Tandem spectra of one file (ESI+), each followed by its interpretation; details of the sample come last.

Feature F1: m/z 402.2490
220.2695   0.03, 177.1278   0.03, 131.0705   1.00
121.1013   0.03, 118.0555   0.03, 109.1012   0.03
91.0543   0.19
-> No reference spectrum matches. Candidate ion formulas, none certain: C20H36NO7+, score 0.89. Under C20H36NO7+: main product ions: 131.0705 C6H11O3+, 91.0543 C7H7+. Elutes at 9.2 min.

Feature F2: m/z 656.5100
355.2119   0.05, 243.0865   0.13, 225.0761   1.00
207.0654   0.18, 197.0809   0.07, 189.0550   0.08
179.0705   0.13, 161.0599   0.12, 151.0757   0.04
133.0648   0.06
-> C37H70NO8+; most likely C37H66O8 as [M+NH4]+. No structure assigned. Class: Carboxylic acids and derivatives. Elutes at 12.0 min.
Annotated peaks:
- 133.0648 C9H9O+
- 161.0599 C10H9O2+
- 179.0705 C10H11O3+
- 189.0550 C11H9O3+
- 197.0809 C10H13O4+
- 207.0654 C11H11O4+
- 225.0761 C11H13O5+
- 243.0865 C11H15O6+
- 355.2119 C19H31O6+

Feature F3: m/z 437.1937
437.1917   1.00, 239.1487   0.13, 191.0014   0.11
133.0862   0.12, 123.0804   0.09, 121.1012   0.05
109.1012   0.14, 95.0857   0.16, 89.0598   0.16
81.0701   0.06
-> Best ion formula, uncertain: C24H30NaO6+. Elutes at 9.7 min.
Annotated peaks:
- 81.0701 C6H9+
- 95.0857 C7H11+
- 109.1012 C8H13+
- 121.1012 C9H13+
- 123.0804 C8H11O+
- 239.1487 C10H23O6+
- 437.1917 C24H30NaO6+ (precursor)

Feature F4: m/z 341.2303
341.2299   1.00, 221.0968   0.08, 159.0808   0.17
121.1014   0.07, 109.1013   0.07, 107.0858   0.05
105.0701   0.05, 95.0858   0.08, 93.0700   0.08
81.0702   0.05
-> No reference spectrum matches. Candidate ion formulas, none certain: C17H34NaO5+, score 0.09. By mass alone: 121.1014 C9H13+, 109.1013 C8H13+, 107.0858 C8H11+, 105.0701 C8H9+, 95.0858 C7H11+, 93.0700 C7H9+, 81.0702 C6H9+. Elutes at 10.0 min.

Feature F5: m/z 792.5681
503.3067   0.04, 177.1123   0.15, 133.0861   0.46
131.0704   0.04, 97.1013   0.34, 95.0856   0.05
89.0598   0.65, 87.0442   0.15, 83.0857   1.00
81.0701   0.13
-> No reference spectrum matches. No confident formula. By mass alone: 133.0861 C6H13O3+, 97.1013 C7H13+, 89.0598 C4H9O2+, 87.0442 C4H7O2+, 83.0857 C6H11+, 81.0701 C6H9+. Elutes at 9.0 min.

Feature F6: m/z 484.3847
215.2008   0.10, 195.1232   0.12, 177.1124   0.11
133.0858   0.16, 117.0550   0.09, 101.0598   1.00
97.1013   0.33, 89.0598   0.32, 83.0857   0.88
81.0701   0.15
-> C24H54NO8+; most likely C24H50O8 as [M+NH4]+. No structure assigned. Elutes at 8.9 min.
Structure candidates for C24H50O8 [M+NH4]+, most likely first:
- OCCCCCCCCCCCCOCCOCCOCCOCCOCCOCCO 0.37
- CCCCCCCCCCC(O)COCCOCCOCCOCCOCCOCCO 0.04
- something else 0.59
Annotated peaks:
- 81.0701 C6H9+
- 83.0857 C6H11+
- 89.0598 C4H9O2+
- 97.1013 C7H13+
- 101.0598 C5H9O2+
- 117.0550 C5H9O3+
- 133.0858 C6H13O3+
- 177.1124 C8H17O4+
- 195.1232 C8H19O5+
- 215.2008 C13H27O2+

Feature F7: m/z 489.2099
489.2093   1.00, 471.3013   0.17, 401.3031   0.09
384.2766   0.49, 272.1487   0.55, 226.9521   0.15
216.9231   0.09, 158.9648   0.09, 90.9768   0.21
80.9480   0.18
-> Best ion formula, uncertain: C24H34NaO9+. Elutes at 10.5 min.

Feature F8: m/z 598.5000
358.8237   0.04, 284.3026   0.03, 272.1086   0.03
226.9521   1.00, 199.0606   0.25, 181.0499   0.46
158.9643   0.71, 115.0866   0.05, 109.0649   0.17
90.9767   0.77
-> Reads as inorganic or metal-containing ion. Elutes at 12.7 min.

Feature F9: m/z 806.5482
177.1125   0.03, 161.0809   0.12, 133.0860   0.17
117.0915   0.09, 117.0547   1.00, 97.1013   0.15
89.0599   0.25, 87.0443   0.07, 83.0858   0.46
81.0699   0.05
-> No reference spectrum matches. No confident formula. By mass alone: 161.0809 C7H13O4+, 133.0860 C6H13O3+, 117.0915 C6H13O2+, 117.0547 C5H9O3+, 97.1013 C7H13+, 89.0599 C4H9O2+, 87.0443 C4H7O2+, 83.0858 C6H11+. Elutes at 9.3 min.

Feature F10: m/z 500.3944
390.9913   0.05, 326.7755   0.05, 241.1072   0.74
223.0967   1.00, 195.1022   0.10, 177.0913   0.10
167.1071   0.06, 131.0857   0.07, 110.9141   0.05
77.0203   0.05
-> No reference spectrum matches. Candidate ion formulas, none certain: C28H54NO6+, score 0.84. Under C28H54NO6+: fragments: 241.1072 C12H17O5+, 223.0967 C12H15O4+, 195.1022 C11H15O3+, 177.0913 C11H13O2+, 167.1071 C10H15O2+, 131.0857 C10H11+. Elutes at 11.6 min.

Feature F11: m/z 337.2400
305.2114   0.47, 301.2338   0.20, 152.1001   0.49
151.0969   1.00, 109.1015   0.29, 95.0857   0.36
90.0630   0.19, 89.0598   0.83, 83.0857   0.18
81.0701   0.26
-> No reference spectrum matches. No confident formula. By mass alone: 151.0969 C6H15O4+, 109.1015 C8H13+, 95.0857 C7H11+, 89.0598 C4H9O2+, 83.0857 C6H11+, 81.0701 C6H9+. Elutes at 10.9 min.

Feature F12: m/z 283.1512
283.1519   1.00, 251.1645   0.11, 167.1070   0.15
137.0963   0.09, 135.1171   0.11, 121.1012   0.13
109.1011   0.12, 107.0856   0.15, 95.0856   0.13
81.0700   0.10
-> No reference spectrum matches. No confident formula. By mass alone: 121.1012 C9H13+, 109.1011 C8H13+, 107.0856 C8H11+, 95.0856 C7H11+, 81.0700 C6H9+. Elutes at 9.6 min.

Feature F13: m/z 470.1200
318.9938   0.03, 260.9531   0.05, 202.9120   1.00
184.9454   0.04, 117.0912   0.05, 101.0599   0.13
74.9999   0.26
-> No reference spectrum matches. No confident formula. By mass alone: 117.0912 C6H13O2+, 101.0599 C5H9O2+. Elutes at 9.7 min.

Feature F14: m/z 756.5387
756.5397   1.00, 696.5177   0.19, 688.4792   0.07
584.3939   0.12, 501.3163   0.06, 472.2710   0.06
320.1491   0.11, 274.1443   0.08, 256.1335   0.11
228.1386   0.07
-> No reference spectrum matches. Candidate ion formulas, none certain: C38H79NO11P+, score 0.35. Neutral losses: C2H4O2 to 696.5177. Elutes at 12.2 min.

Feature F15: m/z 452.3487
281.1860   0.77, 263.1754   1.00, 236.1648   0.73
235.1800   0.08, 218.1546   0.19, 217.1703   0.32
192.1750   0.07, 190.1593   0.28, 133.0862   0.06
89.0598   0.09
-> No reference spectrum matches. Candidate ion formulas, none certain: C25H46N3O4+, score 0.83. The first would be C25H45N3O4 as [M+H]+. Under C25H46N3O4+: fragment formulas: 281.1860 C15H25N2O3+, 263.1754 C15H23N2O2+, 236.1648 C14H22NO2+, 235.1800 C14H23N2O+, 218.1546 C14H20NO+, 217.1703 C14H21N2+, 192.1750 C13H22N+, 190.1593 C13H20N+. Elutes at 10.9 min.

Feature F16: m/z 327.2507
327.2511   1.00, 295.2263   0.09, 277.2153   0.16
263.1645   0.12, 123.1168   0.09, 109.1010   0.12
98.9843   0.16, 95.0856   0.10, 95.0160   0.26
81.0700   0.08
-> The ion is C17H36NaO4+. Another ion of the same compound would help confirm this. Elutes at 10.6 min.

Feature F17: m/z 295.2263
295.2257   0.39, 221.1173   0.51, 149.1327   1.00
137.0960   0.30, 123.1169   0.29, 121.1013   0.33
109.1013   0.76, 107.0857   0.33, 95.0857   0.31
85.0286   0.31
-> The ion is C18H31O3+. This scan alone may not settle the call. Elutes at 10.1 min.
Annotated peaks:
- 85.0286 C4H5O2+
- 95.0857 C7H11+
- 107.0857 C8H11+
- 109.1013 C8H13+
- 121.1013 C9H13+
- 123.1169 C9H15+
- 137.0960 C9H13O+
- 149.1327 C11H17+
- 295.2257 C18H31O3+ (precursor)

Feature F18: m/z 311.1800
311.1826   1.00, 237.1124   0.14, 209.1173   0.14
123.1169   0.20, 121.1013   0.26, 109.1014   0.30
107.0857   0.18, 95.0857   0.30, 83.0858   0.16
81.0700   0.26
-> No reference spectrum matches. Candidate ion formulas, none certain: C24H23+, score 0.43. By mass alone: 123.1169 C9H15+, 121.1013 C9H13+, 109.1014 C8H13+, 107.0857 C8H11+, 95.0857 C7H11+, 83.0858 C6H11+, 81.0700 C6H9+. Elutes at 10.4 min.

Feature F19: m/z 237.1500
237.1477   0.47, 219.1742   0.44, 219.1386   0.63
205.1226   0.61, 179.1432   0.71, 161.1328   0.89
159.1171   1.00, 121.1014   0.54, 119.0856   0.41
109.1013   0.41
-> C14H21O3+; most likely C14H20O3 as [M+H]+. No structure assigned. Elutes at 9.5 min.
Annotated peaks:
- 109.1013 C8H13+
- 119.0856 C9H11+
- 121.1014 C9H13+
- 159.1171 C12H15+ (loss of C2H6O3)
- 161.1328 C12H17+ (loss of C2H4O3)
- 179.1432 C12H19O+ (loss of C2H2O2)
- 205.1226 C13H17O2+ (loss of CH4O)
- 219.1386 C14H19O2+ (loss of H2O)
- 237.1477 C14H21O3+ (precursor)

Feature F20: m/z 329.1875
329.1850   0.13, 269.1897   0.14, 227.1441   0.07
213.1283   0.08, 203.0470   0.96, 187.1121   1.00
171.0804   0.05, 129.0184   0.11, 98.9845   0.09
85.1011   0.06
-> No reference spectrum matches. No confident formula. By mass alone: 129.0184 C5H5O4+, 85.1011 C6H13+. Elutes at 10.8 min.

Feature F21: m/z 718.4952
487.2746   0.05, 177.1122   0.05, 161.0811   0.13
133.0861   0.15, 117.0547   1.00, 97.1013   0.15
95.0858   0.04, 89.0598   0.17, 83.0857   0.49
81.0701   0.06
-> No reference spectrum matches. Candidate ion formulas, none certain: C34H72NO14+, score 0.51. The first would be C34H68O14 as [M+NH4]+. Under C34H72NO14+: main product ions: 487.2746 C21H43O12+, 177.1122 C8H17O4+, 161.0811 C7H13O4+, 133.0861 C6H13O3+, 117.0547 C5H9O3+, 97.1013 C7H13+, 95.0858 C7H11+, 89.0598 C4H9O2+, 83.0857 C6H11+, 81.0701 C6H9+. Elutes at 9.3 min.

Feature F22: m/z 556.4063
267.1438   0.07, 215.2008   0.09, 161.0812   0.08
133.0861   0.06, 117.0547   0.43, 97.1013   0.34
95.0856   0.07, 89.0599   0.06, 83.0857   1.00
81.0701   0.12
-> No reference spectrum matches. Candidate ion formulas, none certain: C27H58NO10+, score 0.54. The first would be C27H54O10 as [M+NH4]+. Under C27H58NO10+: assigned ions: 267.1438 C11H23O7+, 215.2008 C13H27O2+, 161.0812 C7H13O4+, 133.0861 C6H13O3+, 117.0547 C5H9O3+, 97.1013 C7H13+, 95.0856 C7H11+, 89.0599 C4H9O2+, 83.0857 C6H11+, 81.0701 C6H9+. Elutes at 9.7 min.

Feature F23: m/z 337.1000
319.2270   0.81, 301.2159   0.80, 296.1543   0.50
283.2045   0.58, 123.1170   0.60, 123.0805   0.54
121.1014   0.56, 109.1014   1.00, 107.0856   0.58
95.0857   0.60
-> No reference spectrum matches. No confident formula. By mass alone: 123.1170 C9H15+, 123.0805 C8H11O+, 121.1014 C9H13+, 109.1014 C8H13+, 107.0856 C8H11+, 95.0857 C7H11+. Elutes at 10.0 min.

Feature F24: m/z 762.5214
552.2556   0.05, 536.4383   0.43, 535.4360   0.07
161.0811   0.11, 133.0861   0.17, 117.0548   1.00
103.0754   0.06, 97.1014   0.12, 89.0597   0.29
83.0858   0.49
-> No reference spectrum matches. No confident formula. By mass alone: 161.0811 C7H13O4+, 133.0861 C6H13O3+, 117.0548 C5H9O3+, 103.0754 C5H11O2+, 97.1014 C7H13+, 89.0597 C4H9O2+, 83.0858 C6H11+. Elutes at 9.3 min.

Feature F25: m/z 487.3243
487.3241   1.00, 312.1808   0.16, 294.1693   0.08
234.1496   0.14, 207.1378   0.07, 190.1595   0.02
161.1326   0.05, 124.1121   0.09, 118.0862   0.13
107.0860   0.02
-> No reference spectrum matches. No confident formula. By mass alone: 161.1326 C12H17+, 124.1121 C8H14N+, 118.0862 C5H12NO2+, 107.0860 C8H11+. Elutes at 10.1 min.

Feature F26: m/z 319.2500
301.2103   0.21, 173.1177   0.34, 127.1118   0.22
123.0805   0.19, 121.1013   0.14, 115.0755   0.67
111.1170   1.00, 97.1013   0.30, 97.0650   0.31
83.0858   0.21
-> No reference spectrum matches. No confident formula. By mass alone: 173.1177 C9H17O3+, 127.1118 C8H15O+, 115.0755 C6H11O2+, 111.1170 C8H15+, 97.1013 C7H13+, 97.0650 C6H9O+, 83.0858 C6H11+. Elutes at 10.1 min.

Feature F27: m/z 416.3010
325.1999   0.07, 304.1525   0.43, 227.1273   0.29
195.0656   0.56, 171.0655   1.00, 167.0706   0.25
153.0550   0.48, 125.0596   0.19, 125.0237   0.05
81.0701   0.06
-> The ion is C22H42NO6+. Class: Carboxylic acids and derivatives. This scan alone may not settle the call. Elutes at 11.2 min.
Annotated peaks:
- 81.0701 C6H9+
- 125.0237 C6H5O3+
- 125.0596 C7H9O2+
- 153.0550 C8H9O3+
- 167.0706 C9H11O3+
- 171.0655 C8H11O4+
- 195.0656 C10H11O4+
- 227.1273 C12H19O4+

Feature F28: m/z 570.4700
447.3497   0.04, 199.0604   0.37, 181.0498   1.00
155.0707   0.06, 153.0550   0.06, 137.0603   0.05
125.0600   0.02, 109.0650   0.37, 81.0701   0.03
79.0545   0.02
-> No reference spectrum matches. No confident formula. By mass alone: 155.0707 C8H11O3+, 153.0550 C8H9O3+, 109.0650 C7H9O+. Elutes at 12.7 min.

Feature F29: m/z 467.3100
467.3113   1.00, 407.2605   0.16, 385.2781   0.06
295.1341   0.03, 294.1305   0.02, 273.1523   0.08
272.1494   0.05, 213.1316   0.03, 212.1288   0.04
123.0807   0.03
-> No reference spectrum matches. No confident formula. By mass alone: 123.0807 C8H11O+. Elutes at 10.5 min.

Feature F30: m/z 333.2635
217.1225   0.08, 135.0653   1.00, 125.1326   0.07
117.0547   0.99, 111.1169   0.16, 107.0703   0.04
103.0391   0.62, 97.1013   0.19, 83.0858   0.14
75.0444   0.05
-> Best ion formula, uncertain: C18H37O5+. Elutes at 10.2 min.
Annotated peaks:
- 75.0444 C3H7O2+
- 83.0858 C6H11+
- 97.1013 C7H13+
- 103.0391 C4H7O3+
- 107.0703 C4H11O3+
- 111.1169 C8H15+
- 117.0547 C5H9O3+
- 125.1326 C9H17+
- 135.0653 C5H11O4+

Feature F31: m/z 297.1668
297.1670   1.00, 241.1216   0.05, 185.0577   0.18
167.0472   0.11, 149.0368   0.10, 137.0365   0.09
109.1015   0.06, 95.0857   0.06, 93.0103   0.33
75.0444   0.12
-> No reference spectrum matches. No confident formula. By mass alone: 109.1015 C8H13+, 95.0857 C7H11+, 75.0444 C3H7O2+. Elutes at 10.1 min.

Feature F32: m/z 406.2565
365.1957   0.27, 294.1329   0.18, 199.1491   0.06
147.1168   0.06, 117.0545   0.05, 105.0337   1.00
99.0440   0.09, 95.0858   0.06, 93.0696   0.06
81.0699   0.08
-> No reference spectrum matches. No confident formula. By mass alone: 147.1168 C11H15+, 117.0545 C5H9O3+, 99.0440 C5H7O2+, 95.0858 C7H11+, 93.0696 C7H9+, 81.0699 C6H9+. Elutes at 10.6 min.

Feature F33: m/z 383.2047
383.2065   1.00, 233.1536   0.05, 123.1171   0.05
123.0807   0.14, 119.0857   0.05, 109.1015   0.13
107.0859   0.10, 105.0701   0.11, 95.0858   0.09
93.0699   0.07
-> C18H32NaO7+; most likely C18H32O7 as [M+Na]+. No structure assigned. Another ion of the same compound would help confirm this. Elutes at 9.8 min.
Annotated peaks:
- 93.0699 C7H9+
- 95.0858 C7H11+
- 105.0701 C8H9+
- 107.0859 C8H11+
- 109.1015 C8H13+
- 119.0857 C9H11+
- 123.0807 C8H11O+
- 123.1171 C9H15+
- 233.1536 C15H21O2+
- 383.2065 C18H32NaO7+ (precursor)

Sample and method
Source: Pseudo-nitzschia subpacifica
Mass spectrometer: Q-Exactive
Extract: filtered (DOM)
Material: culture dissolved organic matter
Study: Pseudonitzschia Metabolomes
